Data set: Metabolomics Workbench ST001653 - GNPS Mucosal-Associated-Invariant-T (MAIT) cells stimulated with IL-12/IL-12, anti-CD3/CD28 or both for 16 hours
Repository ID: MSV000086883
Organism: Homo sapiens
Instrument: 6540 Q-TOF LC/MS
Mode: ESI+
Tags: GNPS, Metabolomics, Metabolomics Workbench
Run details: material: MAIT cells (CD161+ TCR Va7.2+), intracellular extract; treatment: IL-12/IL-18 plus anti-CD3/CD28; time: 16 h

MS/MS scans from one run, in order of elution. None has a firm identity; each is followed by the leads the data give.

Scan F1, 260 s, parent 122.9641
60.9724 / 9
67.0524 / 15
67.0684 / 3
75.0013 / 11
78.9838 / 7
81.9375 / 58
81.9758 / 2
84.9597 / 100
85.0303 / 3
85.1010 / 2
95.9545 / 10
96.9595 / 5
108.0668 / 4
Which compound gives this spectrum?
Likely inorganic or metal-containing ion. Estimated probability 0.80.

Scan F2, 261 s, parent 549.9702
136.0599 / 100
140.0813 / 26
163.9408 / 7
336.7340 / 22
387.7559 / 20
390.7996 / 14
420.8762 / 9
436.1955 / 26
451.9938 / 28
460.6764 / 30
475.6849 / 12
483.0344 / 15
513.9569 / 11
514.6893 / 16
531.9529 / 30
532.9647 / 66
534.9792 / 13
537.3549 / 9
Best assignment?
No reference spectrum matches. Formula: undetermined. Losses from the precursor: H3PO4 to 451.9938. Low-mass fragments fit 140.0813 C6H10N3O+.

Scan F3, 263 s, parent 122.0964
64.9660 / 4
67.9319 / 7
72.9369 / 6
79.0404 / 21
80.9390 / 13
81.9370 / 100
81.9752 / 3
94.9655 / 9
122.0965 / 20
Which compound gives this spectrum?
Ion formula probably C8H12N+. Some main peaks are unassigned, so the spectrum may be mixed.

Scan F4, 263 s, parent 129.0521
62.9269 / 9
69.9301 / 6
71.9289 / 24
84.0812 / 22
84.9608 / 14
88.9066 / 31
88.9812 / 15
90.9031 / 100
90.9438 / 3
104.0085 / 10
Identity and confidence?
Likely inorganic or metal-containing ion. A better scan would help confirm this. Estimated probability 0.78.

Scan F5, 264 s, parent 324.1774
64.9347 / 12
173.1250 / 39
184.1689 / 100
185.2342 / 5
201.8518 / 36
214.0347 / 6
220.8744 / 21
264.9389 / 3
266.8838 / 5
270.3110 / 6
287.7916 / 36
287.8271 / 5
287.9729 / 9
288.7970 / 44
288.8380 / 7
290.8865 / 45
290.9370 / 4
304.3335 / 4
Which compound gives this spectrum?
Ion formula probably C15H27NNaO5+. Another ion of the same compound would help confirm this. Some main peaks are unassigned, so the spectrum may be mixed.

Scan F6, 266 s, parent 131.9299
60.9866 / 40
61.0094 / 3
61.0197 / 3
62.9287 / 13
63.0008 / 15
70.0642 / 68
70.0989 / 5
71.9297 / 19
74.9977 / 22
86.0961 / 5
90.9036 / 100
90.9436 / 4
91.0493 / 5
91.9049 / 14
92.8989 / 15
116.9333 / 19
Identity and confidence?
Likely inorganic or metal-containing ion. Estimated probability 0.80.

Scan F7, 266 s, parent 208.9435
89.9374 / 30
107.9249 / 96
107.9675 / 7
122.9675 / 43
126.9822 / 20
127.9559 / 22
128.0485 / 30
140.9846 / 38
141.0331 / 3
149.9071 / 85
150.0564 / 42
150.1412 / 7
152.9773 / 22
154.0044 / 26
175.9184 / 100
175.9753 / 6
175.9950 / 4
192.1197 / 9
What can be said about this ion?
Likely inorganic or metal-containing ion. Estimated probability 0.65.

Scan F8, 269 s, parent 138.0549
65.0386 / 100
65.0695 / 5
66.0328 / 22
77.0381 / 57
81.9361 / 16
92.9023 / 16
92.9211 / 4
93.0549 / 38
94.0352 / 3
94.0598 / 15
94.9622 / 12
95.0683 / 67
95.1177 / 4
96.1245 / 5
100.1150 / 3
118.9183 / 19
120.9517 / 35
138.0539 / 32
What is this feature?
The ion is C7H8NO2+. Some main peaks are unassigned, so the spectrum may be mixed.
